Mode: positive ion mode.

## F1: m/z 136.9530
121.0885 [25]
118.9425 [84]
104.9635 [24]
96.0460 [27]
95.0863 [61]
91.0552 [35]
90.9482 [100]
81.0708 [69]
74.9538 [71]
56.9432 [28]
Reads as iron adduct ion (FeCH5O4+). It comes off at 229 s. Collision energy 30.

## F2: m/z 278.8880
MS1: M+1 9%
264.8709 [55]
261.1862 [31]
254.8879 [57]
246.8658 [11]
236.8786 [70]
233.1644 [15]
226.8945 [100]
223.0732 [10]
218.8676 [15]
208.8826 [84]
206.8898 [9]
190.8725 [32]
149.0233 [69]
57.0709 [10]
Reads as inorganic or metal-containing ion. It comes off at 230 s. Collision energy 30.

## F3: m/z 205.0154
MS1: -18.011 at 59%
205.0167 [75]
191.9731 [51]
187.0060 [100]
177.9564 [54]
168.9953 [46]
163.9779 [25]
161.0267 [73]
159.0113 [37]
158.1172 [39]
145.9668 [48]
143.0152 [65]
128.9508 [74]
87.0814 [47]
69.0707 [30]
Precursor loses H2O to 187.0060, 2 H2O to 168.9953, CO2 to 161.0267, CH2O2 to 159.0113. Formula: undetermined. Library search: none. It comes off at 231 s. Collision energy 30.

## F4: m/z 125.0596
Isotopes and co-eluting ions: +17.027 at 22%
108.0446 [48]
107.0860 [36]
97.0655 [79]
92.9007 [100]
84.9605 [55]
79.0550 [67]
Tentative composition C7H9O2+. It comes off at 233 s. Collision energy 30.

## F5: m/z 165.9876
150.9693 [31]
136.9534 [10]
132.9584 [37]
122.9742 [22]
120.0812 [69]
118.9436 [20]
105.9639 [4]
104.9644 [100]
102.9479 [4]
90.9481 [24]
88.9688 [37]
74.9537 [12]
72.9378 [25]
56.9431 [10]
Reads as inorganic or metal-containing ion. It comes off at 234 s. Collision energy 30.

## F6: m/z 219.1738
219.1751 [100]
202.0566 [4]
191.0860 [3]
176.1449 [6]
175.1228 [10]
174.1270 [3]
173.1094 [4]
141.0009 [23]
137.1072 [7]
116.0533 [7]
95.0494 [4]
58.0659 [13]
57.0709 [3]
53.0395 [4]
Tentative composition C15H23O+. This spectrum alone may not be enough to confirm it. It comes off at 235 s. Collision energy 30.

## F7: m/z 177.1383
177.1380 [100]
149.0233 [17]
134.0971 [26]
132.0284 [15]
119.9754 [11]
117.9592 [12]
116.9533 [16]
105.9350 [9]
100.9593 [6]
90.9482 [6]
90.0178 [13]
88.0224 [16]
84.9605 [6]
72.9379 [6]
Tentative composition C11H17N2+. This spectrum alone may not be enough to confirm it. It comes off at 237 s. Collision energy 30.

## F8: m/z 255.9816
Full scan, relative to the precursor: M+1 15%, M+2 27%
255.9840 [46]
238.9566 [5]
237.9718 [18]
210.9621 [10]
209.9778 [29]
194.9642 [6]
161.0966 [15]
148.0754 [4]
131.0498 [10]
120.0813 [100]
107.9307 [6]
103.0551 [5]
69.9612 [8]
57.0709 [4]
Precursor loses H2O to 237.9718, CH3NO to 210.9621, CH2O2 to 209.9778. Formula: undetermined. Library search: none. It comes off at 238 s. Collision energy 30.

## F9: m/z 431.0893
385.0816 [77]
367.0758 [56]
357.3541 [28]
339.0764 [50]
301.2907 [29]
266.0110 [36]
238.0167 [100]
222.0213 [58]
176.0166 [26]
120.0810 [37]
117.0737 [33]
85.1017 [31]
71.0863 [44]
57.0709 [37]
Precursor loses CH2O2 + H2O to 367.0758. By mass alone: 120.0810 C8H10N+, 85.1017 C6H13+, 71.0863 C5H11+. Formula: undetermined. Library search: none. The spectrum may be mixed. It comes off at 240 s. Collision energy 30.

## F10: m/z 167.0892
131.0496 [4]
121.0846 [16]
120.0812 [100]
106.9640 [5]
Likely Phenylalanine, NC(Cc1ccccc1)C(=O)O (C9H11NO2, [M+H]+). What was isolated is the M+1 isotope of that ion. It comes off at 245 s. Collision energy 30.

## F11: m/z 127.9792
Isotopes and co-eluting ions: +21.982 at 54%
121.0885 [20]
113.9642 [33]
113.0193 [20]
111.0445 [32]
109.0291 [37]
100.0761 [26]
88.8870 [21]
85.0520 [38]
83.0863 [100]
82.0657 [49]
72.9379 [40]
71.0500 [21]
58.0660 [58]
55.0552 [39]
Formula: undetermined. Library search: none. It comes off at 250 s. Collision energy 30.

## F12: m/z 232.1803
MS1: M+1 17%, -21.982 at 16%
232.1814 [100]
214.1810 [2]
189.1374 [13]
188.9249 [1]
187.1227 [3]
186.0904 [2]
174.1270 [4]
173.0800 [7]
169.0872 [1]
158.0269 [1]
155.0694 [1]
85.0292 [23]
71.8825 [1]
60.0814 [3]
Tentative composition C14H22N3+. This spectrum alone may not be enough to confirm it. It comes off at 251 s. Collision energy 30.

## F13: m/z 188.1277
188.1288 [47] [C9H18NO3+ (precursor)]
170.1176 [31] [C9H16NO2+ (loss of H2O)]
153.0905 [16]
152.1072 [92] [C9H14NO+ (loss of 2 H2O)]
143.1549 [15]
125.0967 [13] [C8H13O+ (loss of CH5NO2)]
119.9504 [12]
109.1015 [14] [C8H13+ (loss of CH5NO3)]
89.9407 [11]
88.0223 [100]
86.0971 [13] [C5H12N+]
83.0863 [22] [C6H11+]
81.0708 [12] [C6H9+]
72.0453 [36] [C3H6NO+]
Composition C9H18NO3+; not identified further. It comes off at 263 s. Collision energy 30.

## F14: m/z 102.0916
84.9605 [35]
84.0455 [5]
83.0496 [5]
78.9438 [4]
74.0972 [100] [C4H12N+ (loss of CO)]
72.0819 [16] [C4H10N+ (loss of CH2O)]
71.0738 [6]
67.9101 [4]
60.0453 [34] [C2H6NO+ (loss of C3H6)]
59.0502 [4] [C3H7O+ (loss of C2H5N)]
58.0661 [60] [C3H8N+ (loss of C2H4O)]
57.0710 [17] [C4H9+ (loss of CH3NO)]
56.0503 [12] [C3H6N+ (loss of C2H6O)]
55.0552 [15] [C4H7+ (loss of CH5NO)]
Tentative composition C5H12NO+. It comes off at 263 s. Collision energy 30.

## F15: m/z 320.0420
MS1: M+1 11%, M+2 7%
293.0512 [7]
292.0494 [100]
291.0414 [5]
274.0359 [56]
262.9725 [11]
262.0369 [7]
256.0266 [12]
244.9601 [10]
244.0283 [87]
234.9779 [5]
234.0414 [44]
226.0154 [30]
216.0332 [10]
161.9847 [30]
Reads as iron adduct ion (FeC11H17N2O4Na+). It comes off at 265 s. Collision energy 30.

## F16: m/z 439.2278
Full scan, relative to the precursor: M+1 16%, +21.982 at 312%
220.1170 [100]
213.1236 [21] [C10H17N2O3+]
171.0794 [17]
162.1100 [17]
90.0557 [40] [C3H8NO2+]
85.1018 [29] [C6H13+]
75.0265 [21]
71.0863 [42] [C5H11+]
57.0705 [45] [C4H9+]
Composition C18H35N2O10+; not identified further. This scan alone may not settle the call. It comes off at 268 s. Collision energy 30.

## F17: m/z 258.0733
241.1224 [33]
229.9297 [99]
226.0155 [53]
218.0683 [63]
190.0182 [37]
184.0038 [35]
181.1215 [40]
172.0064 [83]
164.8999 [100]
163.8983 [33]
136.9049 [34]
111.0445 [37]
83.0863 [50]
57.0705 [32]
Composition C9H17KNO5+; not identified further. This ion alone may not settle the call. Some main peaks are unassigned, so the spectrum may be mixed. It comes off at 268 s. Collision energy 30.

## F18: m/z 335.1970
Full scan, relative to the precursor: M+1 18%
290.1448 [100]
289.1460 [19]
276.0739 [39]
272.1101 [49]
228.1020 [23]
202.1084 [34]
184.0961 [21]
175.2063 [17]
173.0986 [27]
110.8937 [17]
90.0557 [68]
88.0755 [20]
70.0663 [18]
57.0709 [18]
By mass alone: 90.0557 C3H8NO2+, 88.0755 C4H10NO+. Formula: undetermined. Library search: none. It comes off at 268 s. Collision energy 30.

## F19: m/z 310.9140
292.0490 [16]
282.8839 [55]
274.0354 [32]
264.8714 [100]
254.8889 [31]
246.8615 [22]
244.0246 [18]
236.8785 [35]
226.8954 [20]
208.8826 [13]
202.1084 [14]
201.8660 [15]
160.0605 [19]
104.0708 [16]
Reads as inorganic or metal-containing ion. It comes off at 270 s. Collision energy 30.

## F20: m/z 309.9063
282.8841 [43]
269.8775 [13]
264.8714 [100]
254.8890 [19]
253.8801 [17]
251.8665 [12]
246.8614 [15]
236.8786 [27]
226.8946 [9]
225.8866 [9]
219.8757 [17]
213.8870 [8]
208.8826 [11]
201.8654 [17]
Reads as inorganic or metal-containing ion. It comes off at 272 s. Collision energy 30.

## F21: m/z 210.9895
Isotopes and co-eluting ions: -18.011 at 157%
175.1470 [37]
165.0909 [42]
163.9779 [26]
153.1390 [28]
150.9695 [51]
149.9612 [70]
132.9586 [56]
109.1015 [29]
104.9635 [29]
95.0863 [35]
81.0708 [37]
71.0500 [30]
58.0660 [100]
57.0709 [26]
Precursor loses C2H4O2 to 150.9695. Formula: undetermined. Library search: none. It comes off at 279 s. Collision energy 30.

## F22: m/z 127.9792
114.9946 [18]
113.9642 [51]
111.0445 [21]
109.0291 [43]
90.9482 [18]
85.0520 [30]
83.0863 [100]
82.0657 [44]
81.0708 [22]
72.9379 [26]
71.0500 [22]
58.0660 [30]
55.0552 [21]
Formula: undetermined. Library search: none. It comes off at 280 s. Collision energy 30.

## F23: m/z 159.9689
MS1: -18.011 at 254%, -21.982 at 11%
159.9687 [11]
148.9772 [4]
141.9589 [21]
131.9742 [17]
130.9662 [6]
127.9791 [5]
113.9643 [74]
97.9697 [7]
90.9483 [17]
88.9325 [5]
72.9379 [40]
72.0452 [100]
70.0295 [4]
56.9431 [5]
Reads as inorganic or metal-containing ion. It comes off at 283 s. Collision energy 30.

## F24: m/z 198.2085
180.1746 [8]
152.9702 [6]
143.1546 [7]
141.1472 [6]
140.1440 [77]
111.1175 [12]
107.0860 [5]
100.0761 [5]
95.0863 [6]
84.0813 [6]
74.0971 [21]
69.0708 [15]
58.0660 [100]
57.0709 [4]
By mass alone: 143.1546 C8H19N2+, 140.1440 C9H18N+. Formula: undetermined. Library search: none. It comes off at 286 s. Collision energy 30.

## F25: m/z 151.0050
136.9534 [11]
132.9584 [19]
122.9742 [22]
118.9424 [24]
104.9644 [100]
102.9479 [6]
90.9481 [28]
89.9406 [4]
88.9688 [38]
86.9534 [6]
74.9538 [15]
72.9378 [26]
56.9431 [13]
Reads as inorganic or metal-containing ion. It comes off at 288 s. Collision energy 30.

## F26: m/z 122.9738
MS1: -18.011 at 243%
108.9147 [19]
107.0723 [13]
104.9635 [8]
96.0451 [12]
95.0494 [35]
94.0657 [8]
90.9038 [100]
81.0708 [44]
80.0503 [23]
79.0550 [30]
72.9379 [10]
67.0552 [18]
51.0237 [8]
Formula: undetermined. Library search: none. It comes off at 288 s. Collision energy 30.

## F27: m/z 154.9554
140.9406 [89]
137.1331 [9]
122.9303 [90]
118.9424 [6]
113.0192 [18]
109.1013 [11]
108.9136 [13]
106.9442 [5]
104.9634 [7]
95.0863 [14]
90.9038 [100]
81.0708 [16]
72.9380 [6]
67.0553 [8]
Precursor loses CH4O to 122.9303, C2H6O to 108.9136. Formula: undetermined. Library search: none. It comes off at 289 s. Collision energy 30.

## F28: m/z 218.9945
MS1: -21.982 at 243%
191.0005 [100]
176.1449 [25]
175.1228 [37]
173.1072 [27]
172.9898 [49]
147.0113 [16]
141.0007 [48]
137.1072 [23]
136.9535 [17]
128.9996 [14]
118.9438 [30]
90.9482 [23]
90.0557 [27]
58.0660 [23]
Precursor loses CO to 191.0005, CH2O2 to 172.9898. Formula: undetermined. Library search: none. It comes off at 295 s. Collision energy 30.

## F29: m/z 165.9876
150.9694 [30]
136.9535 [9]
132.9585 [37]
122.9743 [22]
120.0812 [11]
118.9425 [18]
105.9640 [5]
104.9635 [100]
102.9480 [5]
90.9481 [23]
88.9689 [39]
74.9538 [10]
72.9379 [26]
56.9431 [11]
Reads as inorganic or metal-containing ion. It comes off at 303 s. Collision energy 30.

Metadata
Organism: Homo sapiens
Instrument: Agilent 6545 QTOF
This injection: strain: MDA-MB-231; extract: 80% methanol; genotype: control (empty vector); material: breast cancer cells; chromatography: Reversed phase; Agilent InfityLab Poroshell 120 SB-C18 (100 x 2.1mm, 2.7um)
Data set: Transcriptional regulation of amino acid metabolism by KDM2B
